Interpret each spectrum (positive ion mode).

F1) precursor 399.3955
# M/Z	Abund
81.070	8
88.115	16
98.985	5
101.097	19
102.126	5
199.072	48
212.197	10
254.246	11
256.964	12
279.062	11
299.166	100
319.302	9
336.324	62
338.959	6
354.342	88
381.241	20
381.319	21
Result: Tentative composition C24H51N2O2+. This ion alone may not settle the call. RT = 2.7 min

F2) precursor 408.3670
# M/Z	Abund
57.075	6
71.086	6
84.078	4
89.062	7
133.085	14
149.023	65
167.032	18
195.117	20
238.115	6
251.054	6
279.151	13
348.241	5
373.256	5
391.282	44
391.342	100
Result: Tentative composition C22H50NO5+. The call may need more than this one scan. RT = 2.7 min

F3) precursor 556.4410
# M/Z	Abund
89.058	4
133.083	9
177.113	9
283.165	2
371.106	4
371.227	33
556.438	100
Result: [M+NH4]+ of C28H58O9; a weak lead is Octaethylene glycol monododecyl ether, CCCCCCCCCCCCOCCOCCOCCOCCOCCOCCOCCOCCO or something close to it. Likely class: Organooxygen compounds. Estimated probability 0.51. RT = 2.7 min.
Ranked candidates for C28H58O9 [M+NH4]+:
40% Octaethylene glycol monododecyl ether, CCCCCCCCCCCCOCCOCCOCCOCCOCCOCCOCCOCCO
60% other
Annotated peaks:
556.438 precursor
371.227 C16H35O9+ (C12H27N lost)
177.113 C8H17O4+

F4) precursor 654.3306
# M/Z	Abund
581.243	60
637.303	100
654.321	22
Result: Tentative composition C33H54NO8P2+. Estimated probability 0.51. RT = 2.7 min.
Ranked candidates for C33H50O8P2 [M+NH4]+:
38% CC(C)(C)c1ccc(OP2(=O)OCC3(CO2)COP(=O)(Oc2ccc(C(C)(C)C)cc2C(C)(C)C)OC3)c(C(C)(C)C)c1
62% other
Annotated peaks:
637.303 C33H51O8P2+ (NH3 lost)
581.243 C29H43O8P2+ (C4H11N lost)

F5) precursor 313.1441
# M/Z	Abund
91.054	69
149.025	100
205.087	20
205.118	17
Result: Composition C19H21O4+; not identified further. A better scan would help confirm this. RT = 2.7 min

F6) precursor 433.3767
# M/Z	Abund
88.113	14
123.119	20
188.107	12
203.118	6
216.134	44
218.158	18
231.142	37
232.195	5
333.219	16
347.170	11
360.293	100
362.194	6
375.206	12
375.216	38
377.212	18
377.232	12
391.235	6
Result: Tentative composition C27H49N2O2+. A better scan would help confirm this. RT = 2.7 min

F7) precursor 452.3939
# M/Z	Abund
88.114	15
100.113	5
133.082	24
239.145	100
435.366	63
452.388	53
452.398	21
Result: Tentative composition C24H54NO6+. A better scan would help confirm this. RT = 2.7 min

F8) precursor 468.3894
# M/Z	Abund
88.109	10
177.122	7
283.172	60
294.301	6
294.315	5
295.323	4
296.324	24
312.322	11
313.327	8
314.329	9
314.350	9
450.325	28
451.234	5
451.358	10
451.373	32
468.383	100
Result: Composition C24H54NO7+; not identified further. A better scan would help confirm this. RT = 2.7 min

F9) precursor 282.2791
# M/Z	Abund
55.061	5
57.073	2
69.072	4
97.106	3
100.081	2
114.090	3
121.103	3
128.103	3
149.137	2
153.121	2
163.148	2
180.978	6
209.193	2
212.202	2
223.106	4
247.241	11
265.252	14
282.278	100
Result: Likely formula C18H35NO ([M+H]+, ion C18H36NO+). RT = 2.8 min

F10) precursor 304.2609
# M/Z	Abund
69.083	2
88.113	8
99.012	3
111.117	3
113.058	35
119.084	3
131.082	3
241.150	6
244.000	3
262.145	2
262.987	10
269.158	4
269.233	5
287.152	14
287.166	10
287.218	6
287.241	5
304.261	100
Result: Composition C18H35NNaO+; not identified further. This ion alone may not settle the call. RT = 2.8 min

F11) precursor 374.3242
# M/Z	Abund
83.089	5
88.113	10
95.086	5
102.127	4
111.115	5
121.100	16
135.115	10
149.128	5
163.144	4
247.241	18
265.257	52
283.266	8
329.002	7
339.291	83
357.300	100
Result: Likely the lipid MG 18:1 (C21H40O4, [M+NH4]+). Estimated probability 0.89. RT = 2.8 min.
Annotated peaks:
357.300 C21H41O4+ (NH3 lost)
339.291 C21H39O3+ (H2O + NH3 lost)
247.241 C18H31+ (C3H13NO4 lost)
121.100 C9H13+
95.086 C7H11+

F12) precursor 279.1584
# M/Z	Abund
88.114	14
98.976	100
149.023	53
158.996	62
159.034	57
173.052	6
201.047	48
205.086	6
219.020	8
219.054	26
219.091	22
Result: Reads as calcium adduct ion (CaC10H27N2O4+). Estimated probability 0.73. RT = 2.8 min

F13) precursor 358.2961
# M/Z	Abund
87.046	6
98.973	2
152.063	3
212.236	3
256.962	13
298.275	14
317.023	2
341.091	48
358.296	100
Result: Tentative composition C20H40NO4+. RT = 2.8 min

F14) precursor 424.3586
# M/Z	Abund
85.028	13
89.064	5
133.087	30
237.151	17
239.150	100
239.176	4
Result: Likely Laureth-5, CCCCCCCCCCCCOCCOCCOCCOCCOCCO or a close isomer (C22H46O6, [M+NH4]+). Estimated probability 0.85. RT = 2.8 min.
Ranked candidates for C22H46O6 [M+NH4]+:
32% Laureth-5, CCCCCCCCCCCCOCCOCCOCCOCCOCCO
12% CCCCCCCCCCC(C)OCCOCCOCCOCCOCCO
56% other
Annotated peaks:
239.150 C10H23O6+ (C12H27N lost)
85.028 C4H5O2+

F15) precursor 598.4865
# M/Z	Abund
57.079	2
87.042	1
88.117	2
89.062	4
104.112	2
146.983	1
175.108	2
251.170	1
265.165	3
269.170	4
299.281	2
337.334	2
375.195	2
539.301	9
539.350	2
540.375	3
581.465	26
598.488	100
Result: Likely formula C31H64O9 ([M+NH4]+, ion C31H68NO9+). Likely class: Organooxygen compounds. A better scan would help confirm this. Estimated probability 0.91. RT = 2.9 min.
Ranked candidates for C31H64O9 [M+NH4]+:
44% CCCCCCCCCCCCCCCOCCOCCOCCOCCOCCOCCOCCOCCO
5% CC(C)CCCC(C)CCCC(C)CCOCCOCCOCCOCCOCCOCCOCCOCCO
51% other
Annotated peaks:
598.488 precursor
581.465 C31H65O9+ (NH3 lost)
265.165 C12H25O6+

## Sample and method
Source: Mus musculus
Study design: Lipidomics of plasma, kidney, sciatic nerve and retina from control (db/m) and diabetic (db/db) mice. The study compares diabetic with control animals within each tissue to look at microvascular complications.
Material: sciatic nerve
Enos background: +/+
Genotype: db/db
Health: diabetic
Project: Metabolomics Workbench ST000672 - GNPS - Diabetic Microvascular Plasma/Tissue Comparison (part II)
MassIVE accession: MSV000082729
